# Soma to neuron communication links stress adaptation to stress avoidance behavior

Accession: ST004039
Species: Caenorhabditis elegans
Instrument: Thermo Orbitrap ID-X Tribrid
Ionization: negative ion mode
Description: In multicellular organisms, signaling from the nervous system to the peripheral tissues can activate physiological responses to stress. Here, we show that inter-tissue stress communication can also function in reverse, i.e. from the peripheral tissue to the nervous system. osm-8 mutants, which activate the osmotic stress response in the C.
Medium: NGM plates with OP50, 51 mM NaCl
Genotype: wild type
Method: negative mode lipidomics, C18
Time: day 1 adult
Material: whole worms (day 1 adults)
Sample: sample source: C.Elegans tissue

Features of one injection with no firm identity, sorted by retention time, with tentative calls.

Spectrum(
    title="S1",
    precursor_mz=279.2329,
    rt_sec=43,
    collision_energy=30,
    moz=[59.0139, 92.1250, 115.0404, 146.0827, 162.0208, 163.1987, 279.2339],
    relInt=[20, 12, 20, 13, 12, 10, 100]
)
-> The ion is C18H31O2-. This scan alone may not settle the call. The spectrum may be mixed.

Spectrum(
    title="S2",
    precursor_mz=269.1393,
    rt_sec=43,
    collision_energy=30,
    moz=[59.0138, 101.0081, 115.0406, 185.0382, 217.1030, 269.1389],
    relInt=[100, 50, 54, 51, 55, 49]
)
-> Best ion formula, uncertain: C14H21O5-. The spectrum may be mixed.

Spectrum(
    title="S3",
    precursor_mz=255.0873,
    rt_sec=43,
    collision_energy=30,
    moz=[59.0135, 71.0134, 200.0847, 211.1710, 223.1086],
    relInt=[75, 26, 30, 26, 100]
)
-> Best ion formula, uncertain: C12H15O6-. The spectrum may be mixed.

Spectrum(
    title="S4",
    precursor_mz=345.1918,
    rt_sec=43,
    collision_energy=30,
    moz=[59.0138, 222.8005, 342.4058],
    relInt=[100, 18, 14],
    annotation=["C2H3O2-", "", ""]
)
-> The ion is C17H29O7-. This scan alone may not settle the call. Confidence 0.96. The spectrum may be mixed.

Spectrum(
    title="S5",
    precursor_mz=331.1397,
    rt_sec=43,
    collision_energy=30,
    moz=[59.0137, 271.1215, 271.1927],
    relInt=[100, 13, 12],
    annotation=["C2H3O2-", "", ""]
)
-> Best ion formula, uncertain: C15H23O8-. Confidence 0.71. The spectrum may be mixed.

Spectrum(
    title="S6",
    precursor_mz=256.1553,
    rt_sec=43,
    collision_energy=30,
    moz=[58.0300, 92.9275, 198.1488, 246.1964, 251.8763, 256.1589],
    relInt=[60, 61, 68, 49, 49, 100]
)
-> Best ion formula, uncertain: C13H22NO4-. This scan alone may not settle the call. The spectrum may be mixed.

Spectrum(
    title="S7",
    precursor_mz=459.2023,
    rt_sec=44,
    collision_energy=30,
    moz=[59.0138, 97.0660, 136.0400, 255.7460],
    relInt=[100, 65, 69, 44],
    annotation=["C2H3O2-", "C6H9O-", "", ""]
)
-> Best ion formula, uncertain: C25H31O8-. Confidence 0.89.

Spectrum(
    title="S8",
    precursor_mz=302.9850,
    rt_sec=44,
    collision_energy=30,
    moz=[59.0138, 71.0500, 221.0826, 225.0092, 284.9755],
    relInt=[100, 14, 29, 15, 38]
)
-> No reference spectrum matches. Formula: undetermined. Precursor loses H2O to 284.9755. The spectrum may be mixed.
